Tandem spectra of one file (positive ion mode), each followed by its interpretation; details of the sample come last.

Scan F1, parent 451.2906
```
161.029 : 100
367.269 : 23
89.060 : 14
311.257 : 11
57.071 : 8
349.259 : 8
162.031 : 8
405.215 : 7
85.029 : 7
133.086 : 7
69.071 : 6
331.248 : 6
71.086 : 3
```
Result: Small ions: 133.086 C6H13O3+, 89.060 C4H9O2+, 85.029 C4H5O2+, 69.071 C5H9+, 57.071 C4H9+. RT 31.8 min.

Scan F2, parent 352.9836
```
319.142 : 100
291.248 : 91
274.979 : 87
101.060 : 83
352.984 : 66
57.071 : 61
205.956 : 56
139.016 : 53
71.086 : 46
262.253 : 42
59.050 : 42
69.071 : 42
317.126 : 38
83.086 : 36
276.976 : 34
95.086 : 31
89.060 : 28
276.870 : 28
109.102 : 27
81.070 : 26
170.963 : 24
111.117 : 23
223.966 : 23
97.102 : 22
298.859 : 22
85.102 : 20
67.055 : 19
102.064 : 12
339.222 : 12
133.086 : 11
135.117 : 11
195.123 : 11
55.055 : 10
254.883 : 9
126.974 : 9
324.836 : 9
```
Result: Small ions: 135.117 C10H15+, 133.086 C6H13O3+, 111.117 C8H15+, 109.102 C8H13+, 101.060 C5H9O2+, 97.102 C7H13+, 95.086 C7H11+, 89.060 C4H9O2+, 85.102 C6H13+, 83.086 C6H11+, 81.070 C6H9+, 71.086 C5H11+, 69.071 C5H9+, 67.055 C5H7+, 57.071 C4H9+. Possible markers: 89.060 (polyethylene glycol unit). RT 31.8 min.

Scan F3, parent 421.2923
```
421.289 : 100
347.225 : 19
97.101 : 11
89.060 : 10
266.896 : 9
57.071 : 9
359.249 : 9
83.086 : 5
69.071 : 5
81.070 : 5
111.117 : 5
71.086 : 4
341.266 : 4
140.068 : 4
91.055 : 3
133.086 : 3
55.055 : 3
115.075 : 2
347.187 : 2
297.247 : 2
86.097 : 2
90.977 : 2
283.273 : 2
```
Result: Small ions: 115.075 C6H11O2+, 111.117 C8H15+, 97.101 C7H13+, 91.055 C7H7+, 89.060 C4H9O2+, 86.097 C5H12N+, 83.086 C6H11+, 81.070 C6H9+, 71.086 C5H11+, 69.071 C5H9+, 57.071 C4H9+. Possible markers: 91.055 (benzyl or tropylium), 89.060 (polyethylene glycol unit). RT 31.8 min.

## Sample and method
Species: Vulcanidas insolatus
Mass spectrometer: Q Exactive
Study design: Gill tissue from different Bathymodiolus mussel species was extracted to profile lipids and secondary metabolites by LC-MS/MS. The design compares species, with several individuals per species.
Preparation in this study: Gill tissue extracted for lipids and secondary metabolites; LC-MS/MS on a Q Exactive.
Material: gill tissue
Dataset: Bathymodiolus comp
